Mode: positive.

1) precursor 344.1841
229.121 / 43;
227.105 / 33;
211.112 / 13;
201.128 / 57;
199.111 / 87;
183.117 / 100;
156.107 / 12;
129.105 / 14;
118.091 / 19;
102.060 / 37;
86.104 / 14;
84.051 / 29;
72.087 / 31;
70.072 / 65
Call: Ion formula probably C15H26N3O6+. The call may need more than this one scan. (p = 0.76). Retention time: 111 s.
Peak assignments: 183.117 C14H15+; 199.111 C14H15O+; 201.128 C14H17O+; 227.105 C10H15N2O4+
Candidates for C15H25N3O6 [M+H]+, with the chance of each: Val-Glu-Pro, CC(C)C(N)C(=O)NC(CCC(=O)O)C(=O)N1CCCC1C(=O)O (0.45); Glu-Val-Pro, CC(C)C(NC(=O)C(N)CCC(=O)O)C(=O)N1CCCC1C(=O)O (0.05); something else (0.50)

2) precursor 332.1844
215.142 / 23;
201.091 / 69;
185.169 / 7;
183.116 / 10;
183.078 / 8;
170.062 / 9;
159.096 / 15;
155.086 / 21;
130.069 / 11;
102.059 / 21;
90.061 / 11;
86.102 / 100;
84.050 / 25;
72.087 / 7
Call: Ion formula probably C14H26N3O6+. The call may need more than this one scan. Much of the strong signal is not assigned to this ion. Retention time: 114 s.

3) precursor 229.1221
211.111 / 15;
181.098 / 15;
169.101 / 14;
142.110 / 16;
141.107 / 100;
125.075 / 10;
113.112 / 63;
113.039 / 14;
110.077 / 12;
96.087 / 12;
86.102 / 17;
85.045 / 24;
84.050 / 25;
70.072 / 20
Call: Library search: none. No formula scored well. Mass differences fit H2O to 211.111, C2H4O2 to 169.101. Retention time: 115 s.

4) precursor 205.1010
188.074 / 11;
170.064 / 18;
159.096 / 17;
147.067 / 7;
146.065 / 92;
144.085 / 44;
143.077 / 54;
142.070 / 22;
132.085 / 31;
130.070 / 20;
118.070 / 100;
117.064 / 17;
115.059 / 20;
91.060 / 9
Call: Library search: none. Candidate ion formulas, none certain: C8H17N2O2S+ (score 0.87, explains 85%). If right, neutral C8H16N2O2S, [M+H]+. If C8H17N2O2S+: fragment formulas: 188.074 C8H14NO2S+, 170.064 C8H12NOS+, 159.096 C7H15N2S+, 146.065 C6H12NOS+, 144.085 C7H14NS+, 142.070 C7H12NS+, 132.085 C6H14NS+, 130.070 C6H12NS+, 118.070 C5H12NS+, 115.059 C6H11S+. Mass differences fit NH3 to 188.074, H2O + NH3 to 170.064, CH2O2 to 159.096, C2H5NO2 to 130.070. Retention time: 119 s.

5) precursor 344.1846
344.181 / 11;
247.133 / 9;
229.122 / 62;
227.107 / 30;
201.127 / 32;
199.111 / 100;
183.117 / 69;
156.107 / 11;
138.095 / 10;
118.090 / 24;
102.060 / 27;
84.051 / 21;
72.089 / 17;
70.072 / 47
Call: Ion formula probably C15H26N3O6+. The call may need more than this one scan. (p = 0.73). Retention time: 125 s.
Peak assignments: 183.117 C14H15+; 199.111 C14H15O+; 201.127 C14H17O+; 344.181 C15H26N3O6+ (precursor)
Candidates for C15H25N3O6 [M+H]+, with the chance of each: Val-Glu-Pro, CC(C)C(N)C(=O)NC(CCC(=O)O)C(=O)N1CCCC1C(=O)O (0.40); Glu-Val-Pro, CC(C)C(NC(=O)C(N)CCC(=O)O)C(=O)N1CCCC1C(=O)O (0.04); something else (0.56)

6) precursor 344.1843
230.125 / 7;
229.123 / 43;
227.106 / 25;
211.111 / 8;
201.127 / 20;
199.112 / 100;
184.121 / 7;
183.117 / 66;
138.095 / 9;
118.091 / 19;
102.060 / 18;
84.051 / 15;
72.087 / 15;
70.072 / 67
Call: Ion formula probably C15H26N3O6+. The call may need more than this one scan. (p = 0.68). Retention time: 126 s.
Peak assignments: 183.117 C14H15+; 199.112 C14H15O+; 201.127 C14H17O+
Candidates for C15H25N3O6 [M+H]+, with the chance of each: Val-Glu-Pro, CC(C)C(N)C(=O)NC(CCC(=O)O)C(=O)N1CCCC1C(=O)O (0.40); Glu-Val-Pro, CC(C)C(NC(=O)C(N)CCC(=O)O)C(=O)N1CCCC1C(=O)O (0.04); something else (0.56)

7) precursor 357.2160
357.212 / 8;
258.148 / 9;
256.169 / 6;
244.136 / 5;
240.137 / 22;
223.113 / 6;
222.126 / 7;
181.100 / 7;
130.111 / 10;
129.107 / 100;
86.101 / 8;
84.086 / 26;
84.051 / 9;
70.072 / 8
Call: Ion formula probably C16H29N4O5+. The call may need more than this one scan. Much of the strong signal is not assigned to this ion. Retention time: 129 s.

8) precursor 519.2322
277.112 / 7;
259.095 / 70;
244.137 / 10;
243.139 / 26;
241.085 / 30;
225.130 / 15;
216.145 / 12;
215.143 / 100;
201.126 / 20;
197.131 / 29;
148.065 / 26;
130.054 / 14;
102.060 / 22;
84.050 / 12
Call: C21H35N4O11+; most likely C21H34N4O11 as [M+H]+. No structure assigned. Class: Polypeptides. This scan alone may not settle the call. (p = 0.88). Retention time: 133 s.
Peak assignments: 215.143 C15H19O+; 241.085 C15H13O3+; 243.139 C16H19O2+
Candidates for C21H34N4O11 [M+H]+, with the chance of each: CC(C)CC(NC(=O)C(N)CCC(=O)O)C(=O)NC(CCC(=O)O)C(=O)NC(CCC(=O)O)C(=O)O (in silico) (0.12); something else (0.88)

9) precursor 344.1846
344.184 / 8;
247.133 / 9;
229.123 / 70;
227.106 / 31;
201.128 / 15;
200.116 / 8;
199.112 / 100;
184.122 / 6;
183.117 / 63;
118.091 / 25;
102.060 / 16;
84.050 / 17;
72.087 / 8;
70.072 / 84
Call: Ion formula probably C15H26N3O6+. The call may need more than this one scan. (p = 0.74). Retention time: 136 s.
Peak assignments: 183.117 C14H15+; 199.112 C14H15O+; 201.128 C14H17O+; 344.184 C15H26N3O6+ (precursor)
Candidates for C15H25N3O6 [M+H]+, with the chance of each: Val-Glu-Pro, CC(C)C(N)C(=O)NC(CCC(=O)O)C(=O)N1CCCC1C(=O)O (0.40); Glu-Val-Pro, CC(C)C(NC(=O)C(N)CCC(=O)O)C(=O)N1CCCC1C(=O)O (0.04); something else (0.56)

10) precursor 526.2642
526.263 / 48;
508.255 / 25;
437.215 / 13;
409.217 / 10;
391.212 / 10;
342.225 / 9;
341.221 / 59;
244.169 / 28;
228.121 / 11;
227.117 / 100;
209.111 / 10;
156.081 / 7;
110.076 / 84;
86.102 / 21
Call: Tentatively CC(C)CC(NC(=O)CNC(=O)C(N)CCC(=O)O)C(=O)NC(Cc1cnc[nH]1)C(=O)NC(C)C(=O)O or a related isomer (C22H35N7O8, [M+H]+). Class: Polypeptides. This scan alone may not settle the call. (p = 0.51). Retention time: 136 s.
Peak assignments: 156.081 C11H10N+; 227.117 C14H15N2O+; 244.169 C16H22NO+; 437.215 C19H29N6O6+ loss of C3H7NO2; 508.255 C22H34N7O7+ loss of H2O; 526.263 C22H36N7O8+ (precursor)
Candidates for C22H35N7O8 [M+H]+, with the chance of each: CC(C)CC(NC(=O)CNC(=O)C(N)CCC(=O)O)C(=O)NC(Cc1cnc[nH]1)C(=O)NC(C)C(=O)O (0.20); something else (0.80)

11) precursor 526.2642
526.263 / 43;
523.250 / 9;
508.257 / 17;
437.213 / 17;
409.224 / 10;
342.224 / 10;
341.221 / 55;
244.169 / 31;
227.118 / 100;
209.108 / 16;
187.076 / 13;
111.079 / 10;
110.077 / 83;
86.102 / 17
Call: Tentatively CC(C)CC(NC(=O)CNC(=O)C(N)CCC(=O)O)C(=O)NC(Cc1cnc[nH]1)C(=O)NC(C)C(=O)O or a related isomer (C22H35N7O8, [M+H]+). Class: Polypeptides. This scan alone may not settle the call. (p = 0.51). Retention time: 138 s.
Peak assignments: 187.076 C12H11O2+; 209.108 C14H13N2+; 227.118 C14H15N2O+; 244.169 C16H22NO+; 437.213 C19H29N6O6+ loss of C3H7NO2; 508.257 C22H34N7O7+ loss of H2O; 526.263 C22H36N7O8+ (precursor)
Candidates for C22H35N7O8 [M+H]+, with the chance of each: CC(C)CC(NC(=O)CNC(=O)C(N)CCC(=O)O)C(=O)NC(Cc1cnc[nH]1)C(=O)NC(C)C(=O)O (0.22); CCC(C)C(NC(=O)CNC(=O)C(N)CCC(=O)O)C(=O)NC(Cc1cnc[nH]1)C(=O)NC(C)C(=O)O (in silico) (0.03); something else (0.75)

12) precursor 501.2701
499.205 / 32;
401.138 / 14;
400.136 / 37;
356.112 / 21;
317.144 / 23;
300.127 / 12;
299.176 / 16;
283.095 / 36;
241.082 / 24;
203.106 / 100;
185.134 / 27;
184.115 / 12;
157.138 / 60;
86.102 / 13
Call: C21H37N6O8+; most likely C21H36N6O8 as [M+H]+. No structure assigned. This scan alone may not settle the call. (p = 0.92). Retention time: 138 s.
Peak assignments: 185.134 C14H17+; 203.106 C13H15O2+; 283.095 C12H15N2O6+; 299.176 C18H23N2O2+; 356.112 C14H18N3O8+
Candidates for C21H36N6O8 [M+H]+, with the chance of each: CC(C)CC(NC(=O)C(C)N)C(=O)NC(CC(N)=O)C(=O)N1CCCC1C(=O)NC(CO)C(=O)O (in silico) (0.06); CCC(C)C(NC(=O)C(C)N)C(=O)NC(CC(N)=O)C(=O)N1CCCC1C(=O)NC(CO)C(=O)O (in silico) (0.04); something else (0.90)

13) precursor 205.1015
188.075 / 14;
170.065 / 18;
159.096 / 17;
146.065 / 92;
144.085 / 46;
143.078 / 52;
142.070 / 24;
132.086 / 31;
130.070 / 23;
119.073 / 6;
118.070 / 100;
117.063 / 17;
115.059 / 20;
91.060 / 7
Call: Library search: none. Candidate ion formulas, none certain: C8H17N2O2S+ (score 0.90, explains 86%). If right, neutral C8H16N2O2S, [M+H]+. If C8H17N2O2S+: fragments: 188.075 C8H14NO2S+, 170.065 C8H12NOS+, 159.096 C7H15N2S+, 146.065 C6H12NOS+, 144.085 C7H14NS+, 142.070 C7H12NS+, 132.086 C6H14NS+, 130.070 C6H12NS+, 118.070 C5H12NS+, 115.059 C6H11S+. Mass differences fit NH3 to 188.075, H2O + NH3 to 170.065, CH2O2 to 159.096, C2H5NO2 to 130.070. Retention time: 144 s.

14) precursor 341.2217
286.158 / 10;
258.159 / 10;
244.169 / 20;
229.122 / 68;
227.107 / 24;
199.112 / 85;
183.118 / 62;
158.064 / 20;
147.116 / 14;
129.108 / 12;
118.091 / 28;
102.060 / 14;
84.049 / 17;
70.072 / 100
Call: Ion formula probably C16H29N4O4+. This scan alone may not settle the call. (p = 0.76). Retention time: 145 s.
Peak assignments: 147.116 C11H15+; 183.118 C14H15+; 199.112 C14H15O+; 258.159 C15H20N3O+ loss of CH9NO3

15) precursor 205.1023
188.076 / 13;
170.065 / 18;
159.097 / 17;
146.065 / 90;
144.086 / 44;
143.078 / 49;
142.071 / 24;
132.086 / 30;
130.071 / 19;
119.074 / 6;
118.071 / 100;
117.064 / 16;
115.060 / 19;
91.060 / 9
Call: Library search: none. No formula scored well. Mass differences fit NH3 to 188.076, H2O + NH3 to 170.065, CH2O2 to 159.097, C2H5NO2 to 130.071. Retention time: 150 s.

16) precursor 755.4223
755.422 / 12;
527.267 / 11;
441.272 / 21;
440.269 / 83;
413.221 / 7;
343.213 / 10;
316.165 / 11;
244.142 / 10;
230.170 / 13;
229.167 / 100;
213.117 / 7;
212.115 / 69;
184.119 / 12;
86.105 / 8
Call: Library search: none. No formula scored well. Retention time: 193 s.

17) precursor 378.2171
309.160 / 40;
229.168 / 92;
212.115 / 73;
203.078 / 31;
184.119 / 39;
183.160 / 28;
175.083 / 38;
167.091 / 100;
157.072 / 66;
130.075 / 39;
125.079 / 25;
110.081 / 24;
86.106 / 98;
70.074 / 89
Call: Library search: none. No formula scored well. Retention time: 194 s.

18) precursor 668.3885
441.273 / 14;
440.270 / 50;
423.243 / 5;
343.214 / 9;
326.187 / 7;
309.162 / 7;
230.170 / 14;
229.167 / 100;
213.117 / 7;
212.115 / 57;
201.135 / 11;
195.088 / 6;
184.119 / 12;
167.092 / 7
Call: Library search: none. No formula scored well. Retention time: 195 s.

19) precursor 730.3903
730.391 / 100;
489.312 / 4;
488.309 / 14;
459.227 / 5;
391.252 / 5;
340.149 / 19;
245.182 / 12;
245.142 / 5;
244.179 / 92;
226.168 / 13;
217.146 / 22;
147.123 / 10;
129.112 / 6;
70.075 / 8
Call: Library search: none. No formula scored well. Retention time: 198 s.

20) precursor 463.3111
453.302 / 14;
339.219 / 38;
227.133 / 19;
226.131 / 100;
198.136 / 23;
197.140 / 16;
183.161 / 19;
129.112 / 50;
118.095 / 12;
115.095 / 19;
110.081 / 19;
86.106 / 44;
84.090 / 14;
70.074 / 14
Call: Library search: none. No formula scored well. Retention time: 201 s.

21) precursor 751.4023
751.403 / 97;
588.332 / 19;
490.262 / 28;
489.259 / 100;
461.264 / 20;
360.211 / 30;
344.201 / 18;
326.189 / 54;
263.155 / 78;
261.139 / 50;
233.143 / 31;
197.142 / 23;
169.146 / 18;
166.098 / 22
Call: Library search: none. Candidate ion formulas, none certain: C38H59N2O13+ (score 0.09, explains 93%). Retention time: 207 s.

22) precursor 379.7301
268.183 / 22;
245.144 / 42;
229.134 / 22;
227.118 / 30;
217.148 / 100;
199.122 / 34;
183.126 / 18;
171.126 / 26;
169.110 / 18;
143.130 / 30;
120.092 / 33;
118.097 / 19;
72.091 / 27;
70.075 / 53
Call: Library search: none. No formula scored well. Retention time: 208 s.

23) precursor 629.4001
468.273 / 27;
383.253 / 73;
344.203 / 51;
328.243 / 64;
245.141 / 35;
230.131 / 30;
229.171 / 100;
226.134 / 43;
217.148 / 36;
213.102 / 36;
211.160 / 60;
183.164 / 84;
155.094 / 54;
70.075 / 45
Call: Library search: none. No formula scored well. Retention time: 221 s.

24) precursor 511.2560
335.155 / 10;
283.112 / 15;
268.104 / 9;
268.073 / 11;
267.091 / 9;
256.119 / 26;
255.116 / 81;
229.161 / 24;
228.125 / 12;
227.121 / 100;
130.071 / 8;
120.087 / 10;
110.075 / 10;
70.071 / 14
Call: Composition C27H35N4O6+; not identified further. This scan alone may not settle the call. Retention time: 251 s.

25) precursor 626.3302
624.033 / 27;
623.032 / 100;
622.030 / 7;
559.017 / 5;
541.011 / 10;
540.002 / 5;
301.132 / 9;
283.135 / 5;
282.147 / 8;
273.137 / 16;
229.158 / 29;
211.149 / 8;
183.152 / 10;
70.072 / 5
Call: C31H44N7O7+; most likely C31H43N7O7 as [M+H]+. No structure assigned. Much of the strong signal is not assigned to this ion. Retention time: 260 s.

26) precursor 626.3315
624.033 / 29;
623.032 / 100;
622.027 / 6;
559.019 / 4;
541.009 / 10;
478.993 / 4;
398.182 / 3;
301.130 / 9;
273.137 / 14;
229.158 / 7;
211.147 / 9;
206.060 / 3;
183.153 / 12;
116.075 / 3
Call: C31H44N7O7+; most likely C31H43N7O7 as [M+H]+. No structure assigned. Much of the strong signal is not assigned to this ion. Retention time: 272 s.

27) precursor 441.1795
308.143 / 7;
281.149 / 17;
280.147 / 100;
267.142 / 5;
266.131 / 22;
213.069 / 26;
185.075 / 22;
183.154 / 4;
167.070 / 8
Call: C22H25N4O6+; most likely C22H24N4O6 as [M+H]+. No structure assigned. Class: Carboxylic acids and derivatives. This scan alone may not settle the call. (p = 0.92). Retention time: 277 s.
Peak assignments: 167.070 C9H11O3+; 213.069 C17H9+; 266.131 C16H16N3O+; 280.147 C17H18N3O+; 308.143 C18H18N3O2+
Candidates for C22H24N4O6 [M+H]+, with the chance of each: CC(C)C(NC(=O)c1cc2c(cn1)[nH]c1ccccc12)C(=O)NC(CCC(=O)O)C(=O)O (in silico) (0.19); something else (0.81)

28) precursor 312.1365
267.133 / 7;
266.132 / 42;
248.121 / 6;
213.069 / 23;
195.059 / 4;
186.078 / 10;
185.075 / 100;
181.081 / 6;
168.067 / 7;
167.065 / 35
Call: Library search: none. Candidate ion formulas, none certain: C14H22N3O3S+ (score 0.16, explains 94%). Mass differences fit CH2O2 to 266.132. Retention time: 303 s.

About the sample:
Sample origin: Staphylococcus aureus
Instrument: maXis
Preparation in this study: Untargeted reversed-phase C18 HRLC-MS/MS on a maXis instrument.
Sample: medium: RPMI; method: RP-C18 untargeted LC-MS/MS, maXis
Data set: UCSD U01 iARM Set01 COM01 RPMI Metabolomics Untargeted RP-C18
